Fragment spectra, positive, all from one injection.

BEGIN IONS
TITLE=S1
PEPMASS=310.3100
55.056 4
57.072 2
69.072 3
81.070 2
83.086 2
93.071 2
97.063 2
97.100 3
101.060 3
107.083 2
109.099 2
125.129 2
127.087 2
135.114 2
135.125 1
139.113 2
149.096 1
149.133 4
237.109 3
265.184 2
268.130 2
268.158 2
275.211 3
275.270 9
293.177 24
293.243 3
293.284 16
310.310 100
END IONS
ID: Ion formula C20H40NO+; adduct and structure open. This scan alone may not settle the call. Retention time: 3.7 min.

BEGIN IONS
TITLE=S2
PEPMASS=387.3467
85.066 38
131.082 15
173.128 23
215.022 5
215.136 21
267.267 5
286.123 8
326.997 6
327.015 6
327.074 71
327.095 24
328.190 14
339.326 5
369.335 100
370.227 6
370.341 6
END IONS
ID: Ion C23H47O4+, likely [M+H]+ of C23H46O4; structure open. Retention time: 4.0 min.

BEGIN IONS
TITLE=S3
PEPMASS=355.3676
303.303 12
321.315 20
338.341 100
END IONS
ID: Tentative composition C22H47N2O+. Retention time: 4.5 min.
Assigned peaks: 338.341 C22H44NO+ (NH3 lost)

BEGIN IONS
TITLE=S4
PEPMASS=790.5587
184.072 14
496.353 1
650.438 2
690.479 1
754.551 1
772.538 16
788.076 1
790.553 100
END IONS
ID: Tentative composition C42H81NO10P+. Retention time: 3.6 min.

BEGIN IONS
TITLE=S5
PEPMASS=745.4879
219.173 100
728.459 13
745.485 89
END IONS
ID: Tentatively CC(C)(C)c1cc(Cn2c(=O)n(Cc3cc(C(C)(C)C)c(O)c(C(C)(C)C)c3)c(=O)n(Cc3cc(C(C)(C)C)c(O)c(C(C)(C)C)c3)c2=O)ccc1O (C44H61N3O6, [M+NH4]+). Class: Benzene and substituted derivatives. Retention time: 4.3 min.
Ranked candidates for C44H61N3O6 [M+NH4]+: CC(C)(C)c1cc(Cn2c(=O)n(Cc3cc(C(C)(C)C)c(O)c(C(C)(C)C)c3)c(=O)n(Cc3cc(C(C)(C)C)c(O)c(C(C)(C)C)c3)c2=O)ccc1O: 0.67; something else: 0.33
Assigned peaks: 728.459 C44H62N3O6+ (NH3 lost); 745.485 precursor

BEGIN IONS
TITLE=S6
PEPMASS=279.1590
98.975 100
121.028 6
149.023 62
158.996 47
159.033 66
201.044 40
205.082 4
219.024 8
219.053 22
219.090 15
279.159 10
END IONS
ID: Reads as calcium adduct ion (CaC10H27N2O4+). Retention time: 3.5 min.

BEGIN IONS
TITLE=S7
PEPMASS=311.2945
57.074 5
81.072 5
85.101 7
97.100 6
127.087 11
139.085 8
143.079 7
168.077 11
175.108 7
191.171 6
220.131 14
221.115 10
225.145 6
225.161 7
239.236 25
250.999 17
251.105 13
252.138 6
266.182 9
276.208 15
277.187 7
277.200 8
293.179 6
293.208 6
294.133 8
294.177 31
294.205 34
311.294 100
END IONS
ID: Tentative composition C20H39O2+. Retention time: 4.0 min.

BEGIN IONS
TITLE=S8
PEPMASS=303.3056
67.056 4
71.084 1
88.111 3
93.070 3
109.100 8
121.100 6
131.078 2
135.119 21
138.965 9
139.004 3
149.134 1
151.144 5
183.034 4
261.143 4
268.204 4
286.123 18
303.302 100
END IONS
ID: Tentative composition C22H39+. This scan alone may not settle the call. Retention time: 4.5 min.

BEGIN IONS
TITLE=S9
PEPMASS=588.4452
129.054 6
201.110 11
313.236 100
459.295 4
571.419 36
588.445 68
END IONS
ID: Tentative composition C32H62NO8+. Retention time: 4.2 min.
Assigned peaks: 129.054 C6H9O3+; 313.236 C18H33O4+; 459.295 C24H43O8+; 571.419 C32H59O8+ (NH3 lost); 588.445 precursor

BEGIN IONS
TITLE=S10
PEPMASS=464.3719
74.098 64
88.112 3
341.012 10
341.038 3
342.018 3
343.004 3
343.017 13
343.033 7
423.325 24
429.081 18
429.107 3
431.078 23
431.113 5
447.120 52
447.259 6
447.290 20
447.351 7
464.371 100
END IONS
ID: Tentative composition C28H50NO4+. This scan alone may not settle the call. Retention time: 3.8 min.

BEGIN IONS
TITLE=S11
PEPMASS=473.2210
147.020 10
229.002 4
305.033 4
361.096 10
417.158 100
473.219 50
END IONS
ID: Losses from the precursor: C4H8 to 417.158. Candidate ion formulas, none certain: C23H39O6P2+ (100% of fragment height). Retention time: 4.7 min.

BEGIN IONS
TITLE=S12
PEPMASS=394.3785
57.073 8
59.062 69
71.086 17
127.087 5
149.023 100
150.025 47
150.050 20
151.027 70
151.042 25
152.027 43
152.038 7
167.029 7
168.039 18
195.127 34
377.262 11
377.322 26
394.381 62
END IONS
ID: Small ions: 168.039 C6H6N3O3+, 71.086 C5H11+. Retention time: 3.8 min.

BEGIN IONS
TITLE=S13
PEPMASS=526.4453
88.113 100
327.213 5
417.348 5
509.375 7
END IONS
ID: Small ions: 88.113 C5H14N+. Retention time: 4.1 min.

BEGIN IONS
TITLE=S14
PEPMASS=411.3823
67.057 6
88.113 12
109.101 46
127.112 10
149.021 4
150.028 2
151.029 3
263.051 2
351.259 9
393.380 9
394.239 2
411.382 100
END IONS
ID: Tentative composition C26H51O3+. This scan alone may not settle the call. Retention time: 4.7 min.
Assigned peaks: 109.101 C8H13+; 127.112 C8H15O+; 411.382 precursor

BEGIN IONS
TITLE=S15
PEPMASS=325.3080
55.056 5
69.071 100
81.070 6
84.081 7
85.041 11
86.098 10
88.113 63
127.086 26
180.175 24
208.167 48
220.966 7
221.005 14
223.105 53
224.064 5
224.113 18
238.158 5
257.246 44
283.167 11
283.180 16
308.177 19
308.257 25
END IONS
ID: Losses from the precursor: C5H8 to 257.246. Small ions: 88.113 C5H14N+, 84.081 C5H10N+, 81.070 C6H9+. Retention time: 4.2 min.

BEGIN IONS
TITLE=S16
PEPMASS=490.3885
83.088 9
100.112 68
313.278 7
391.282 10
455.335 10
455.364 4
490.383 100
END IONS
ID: Candidate ion formulas, none certain: C30H52NO4+ (59% of fragment height). Top candidate: [M+H]+ of C30H51NO4. Assuming C30H52NO4+: fragments: 391.282 C24H39O4+, 100.112 C6H14N+. Retention time: 3.4 min.

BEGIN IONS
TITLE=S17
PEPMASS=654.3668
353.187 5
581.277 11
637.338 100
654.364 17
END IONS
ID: Losses from the precursor: NH3 to 637.338. Candidate ion formulas, none certain: C28H57NNaO14+ (100% of fragment height). Retention time: 3.4 min.

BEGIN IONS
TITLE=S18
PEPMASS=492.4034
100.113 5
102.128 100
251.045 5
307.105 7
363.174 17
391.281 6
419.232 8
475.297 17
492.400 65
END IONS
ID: Small ions: 102.128 C6H16N+. Candidate ion formulas, none certain: C30H54NO4+ (40% of fragment height). Retention time: 4.0 min.

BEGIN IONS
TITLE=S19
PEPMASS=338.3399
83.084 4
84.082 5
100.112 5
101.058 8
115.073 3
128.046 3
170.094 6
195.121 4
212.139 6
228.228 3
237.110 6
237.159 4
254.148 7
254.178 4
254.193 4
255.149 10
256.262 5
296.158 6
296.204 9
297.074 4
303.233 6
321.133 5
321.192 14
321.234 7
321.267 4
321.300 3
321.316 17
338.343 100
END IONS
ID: Tentative composition C22H44NO+. This scan alone may not settle the call. Retention time: 4.1 min.

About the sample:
Organism or sample type: Homo sapiens
Material: plasma
Dataset: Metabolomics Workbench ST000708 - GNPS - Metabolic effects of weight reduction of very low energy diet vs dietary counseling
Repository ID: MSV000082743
